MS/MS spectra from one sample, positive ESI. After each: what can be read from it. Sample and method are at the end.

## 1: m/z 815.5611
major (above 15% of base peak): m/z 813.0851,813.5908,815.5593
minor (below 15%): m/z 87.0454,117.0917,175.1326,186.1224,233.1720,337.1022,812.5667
Formula: undetermined. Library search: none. Eluted at 8.7 min.

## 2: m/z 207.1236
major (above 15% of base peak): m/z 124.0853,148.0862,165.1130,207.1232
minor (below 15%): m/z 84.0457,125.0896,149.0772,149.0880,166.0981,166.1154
C10H15N4O+; most likely C10H14N4O as [M+H]+. No structure assigned. A better scan would help confirm this. (p = 0.84). Eluted at 8.6 min.
Peaks: m/z 148.0862 C8H10N3+ (loss of C2H5NO) | m/z 165.1130 C8H13N4+ (loss of C2H2O) | m/z 166.0981 C8H12N3O+ (loss of C2H3N) | m/z 207.1232 C10H15N4O+ precursor

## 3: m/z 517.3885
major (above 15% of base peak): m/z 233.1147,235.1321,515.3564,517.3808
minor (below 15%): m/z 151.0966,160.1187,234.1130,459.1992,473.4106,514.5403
Best ion formula, uncertain: C30H54NaO5+. A better scan would help confirm this. Eluted at 8.8 min.

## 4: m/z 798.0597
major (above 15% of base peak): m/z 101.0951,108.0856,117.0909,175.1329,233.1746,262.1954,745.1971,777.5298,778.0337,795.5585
Low-mass fragments fit 117.0909 C6H13O2+. Formula: undetermined. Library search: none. Eluted at 8.8 min.

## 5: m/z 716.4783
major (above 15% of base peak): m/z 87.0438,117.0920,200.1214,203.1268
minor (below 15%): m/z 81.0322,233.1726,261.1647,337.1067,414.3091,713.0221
Low-mass fragments fit 87.0438 C4H7O2+. Formula: undetermined. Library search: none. Eluted at 8.6 min.

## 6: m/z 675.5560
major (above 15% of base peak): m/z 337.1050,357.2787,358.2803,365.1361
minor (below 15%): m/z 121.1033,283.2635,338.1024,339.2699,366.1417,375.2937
Best ion formula, uncertain: C42H75O6+. Eluted at 8.9 min.

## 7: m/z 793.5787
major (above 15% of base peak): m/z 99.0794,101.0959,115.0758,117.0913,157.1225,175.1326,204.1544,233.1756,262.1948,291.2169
Low-mass fragments fit 157.1225 C9H17O2+, 117.0913 C6H13O2+, 115.0758 C6H11O2+, 101.0959 C6H13O+. Formula: undetermined. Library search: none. Eluted at 8.7 min.

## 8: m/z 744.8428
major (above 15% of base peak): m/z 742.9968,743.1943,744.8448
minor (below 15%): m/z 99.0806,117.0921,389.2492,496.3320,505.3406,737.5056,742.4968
Low-mass fragments fit 99.0806 C6H11O+. Formula: undetermined. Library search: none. Eluted at 8.6 min.

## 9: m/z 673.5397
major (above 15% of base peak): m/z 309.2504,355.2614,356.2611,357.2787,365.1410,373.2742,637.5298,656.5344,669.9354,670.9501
The ion is C42H73O6+. A better scan would help confirm this. Eluted at 8.6 min.

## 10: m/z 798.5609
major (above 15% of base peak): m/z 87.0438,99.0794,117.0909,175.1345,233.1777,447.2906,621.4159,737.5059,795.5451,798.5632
Low-mass fragments fit 117.0909 C6H13O2+, 87.0438 C4H7O2+. Formula: undetermined. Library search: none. Eluted at 8.8 min.

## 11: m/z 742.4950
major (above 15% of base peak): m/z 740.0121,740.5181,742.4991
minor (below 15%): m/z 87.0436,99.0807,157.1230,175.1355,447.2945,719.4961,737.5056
Low-mass fragments fit 99.0807 C6H11O+, 87.0436 C4H7O2+. Formula: undetermined. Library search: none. Eluted at 8.5 min.

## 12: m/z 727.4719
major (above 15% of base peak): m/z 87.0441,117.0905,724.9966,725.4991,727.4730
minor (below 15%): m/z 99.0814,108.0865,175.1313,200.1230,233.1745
Low-mass fragments fit 87.0441 C4H7O2+. Formula: undetermined. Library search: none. Eluted at 8.6 min.

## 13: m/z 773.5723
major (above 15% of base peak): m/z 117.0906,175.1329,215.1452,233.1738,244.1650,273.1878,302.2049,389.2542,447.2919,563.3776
Low-mass fragments fit 117.0906 C6H13O2+. Formula: undetermined. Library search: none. Eluted at 8.6 min.

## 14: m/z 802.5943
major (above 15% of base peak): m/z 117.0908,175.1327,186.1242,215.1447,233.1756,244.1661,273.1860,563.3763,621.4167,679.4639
Low-mass fragments fit 117.0908 C6H13O2+. Formula: undetermined. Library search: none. Eluted at 8.8 min.

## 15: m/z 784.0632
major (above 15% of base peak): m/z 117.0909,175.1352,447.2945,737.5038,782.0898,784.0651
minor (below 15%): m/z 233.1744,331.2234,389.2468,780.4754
Low-mass fragments fit 117.0909 C6H13O2+. Formula: undetermined. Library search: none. Eluted at 8.5 min.

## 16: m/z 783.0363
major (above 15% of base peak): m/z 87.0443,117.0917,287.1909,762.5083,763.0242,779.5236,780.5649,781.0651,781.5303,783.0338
Low-mass fragments fit 87.0443 C4H7O2+. Formula: undetermined. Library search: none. Eluted at 8.9 min.

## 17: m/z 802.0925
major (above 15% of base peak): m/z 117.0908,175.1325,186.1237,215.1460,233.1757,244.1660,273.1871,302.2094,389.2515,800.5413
Low-mass fragments fit 117.0908 C6H13O2+. Formula: undetermined. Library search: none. Eluted at 8.8 min.

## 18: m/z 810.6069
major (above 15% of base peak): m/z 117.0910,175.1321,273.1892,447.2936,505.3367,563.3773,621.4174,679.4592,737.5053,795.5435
Low-mass fragments fit 117.0910 C6H13O2+. Formula: undetermined. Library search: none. Eluted at 8.8 min.

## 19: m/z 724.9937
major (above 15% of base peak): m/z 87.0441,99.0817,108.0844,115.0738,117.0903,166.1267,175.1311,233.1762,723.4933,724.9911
Low-mass fragments fit 87.0441 C4H7O2+. Formula: undetermined. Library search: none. Eluted at 8.6 min.

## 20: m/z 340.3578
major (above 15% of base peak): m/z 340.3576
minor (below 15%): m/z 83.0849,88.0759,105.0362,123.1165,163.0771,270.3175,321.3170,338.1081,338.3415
Best ion formula, uncertain: C22H46NO+. Eluted at 8.6 min.

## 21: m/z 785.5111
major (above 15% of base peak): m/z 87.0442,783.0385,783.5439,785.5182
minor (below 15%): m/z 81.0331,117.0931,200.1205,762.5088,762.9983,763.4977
Low-mass fragments fit 87.0442 C4H7O2+, 81.0331 C5H5O+. Formula: undetermined. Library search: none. Eluted at 8.8 min.

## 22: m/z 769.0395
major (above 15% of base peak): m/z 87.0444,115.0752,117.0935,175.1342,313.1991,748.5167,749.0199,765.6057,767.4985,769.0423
Low-mass fragments fit 115.0752 C6H11O2+, 87.0444 C4H7O2+. Formula: undetermined. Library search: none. Eluted at 8.7 min.

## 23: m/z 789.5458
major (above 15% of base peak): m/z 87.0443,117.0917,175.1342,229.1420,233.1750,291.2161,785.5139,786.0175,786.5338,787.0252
Low-mass fragments fit 87.0443 C4H7O2+. Formula: undetermined. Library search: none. Eluted at 8.8 min.

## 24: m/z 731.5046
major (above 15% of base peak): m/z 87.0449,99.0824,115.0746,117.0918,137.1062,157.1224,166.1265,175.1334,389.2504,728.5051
Low-mass fragments fit 157.1224 C9H17O2+. Formula: undetermined. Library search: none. Eluted at 8.5 min.

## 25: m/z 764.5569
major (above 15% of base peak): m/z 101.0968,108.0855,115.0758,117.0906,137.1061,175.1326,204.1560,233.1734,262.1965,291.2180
Tentatively the lipid PC 36:4 (C44H80NO8P, [M+H-H2O]+). A better scan would help confirm this. (p = 0.67). Eluted at 8.6 min.
Peaks: m/z 101.0968 C6H13O+ | m/z 115.0758 C6H11O2+ | m/z 117.0906 C6H13O2+ | m/z 175.1326 C9H19O3+ | m/z 233.1734 C12H25O4+ | m/z 291.2180 C18H29NO2+•

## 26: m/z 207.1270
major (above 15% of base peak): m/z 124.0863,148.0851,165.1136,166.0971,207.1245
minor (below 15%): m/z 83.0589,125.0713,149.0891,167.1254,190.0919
Formula: undetermined. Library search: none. Eluted at 8.6 min.

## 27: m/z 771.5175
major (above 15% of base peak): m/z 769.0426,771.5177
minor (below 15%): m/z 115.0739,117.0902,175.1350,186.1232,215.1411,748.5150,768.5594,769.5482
Formula: undetermined. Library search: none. Eluted at 8.7 min.

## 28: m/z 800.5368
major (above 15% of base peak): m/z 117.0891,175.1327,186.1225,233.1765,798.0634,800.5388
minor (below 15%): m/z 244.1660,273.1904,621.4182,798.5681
Formula: undetermined. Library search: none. Eluted at 8.8 min.

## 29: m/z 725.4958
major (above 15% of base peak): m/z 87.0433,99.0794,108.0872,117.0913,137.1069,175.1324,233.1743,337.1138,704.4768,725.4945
Low-mass fragments fit 137.1069 C8H13N2+, 117.0913 C6H13O2+, 87.0433 C4H7O2+. Formula: undetermined. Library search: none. Eluted at 8.6 min.

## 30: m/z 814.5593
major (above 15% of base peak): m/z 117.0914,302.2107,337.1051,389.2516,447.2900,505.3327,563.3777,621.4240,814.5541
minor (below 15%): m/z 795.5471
Best ion formula, uncertain: C42H82NNaO10P+. A better scan would help confirm this. (p = 0.85). Eluted at 8.8 min.
Peaks: m/z 117.0914 C6H13O2+ | m/z 302.2107 C19H28NO2+ | m/z 447.2900 C30H39O3+ | m/z 621.4240 C34H63NaO6P+ (loss of C8H19NO4) | m/z 814.5541 C42H82NNaO10P+ precursor

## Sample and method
Species: Homo sapiens
Acquired on: maXis
Preparation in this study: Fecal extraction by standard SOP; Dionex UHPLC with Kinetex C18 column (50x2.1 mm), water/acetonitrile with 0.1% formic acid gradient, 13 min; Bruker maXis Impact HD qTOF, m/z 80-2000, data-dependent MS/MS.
Material: feces
Dataset: Danone fermentation study
Keywords: fecal, fermentation, fermented foods
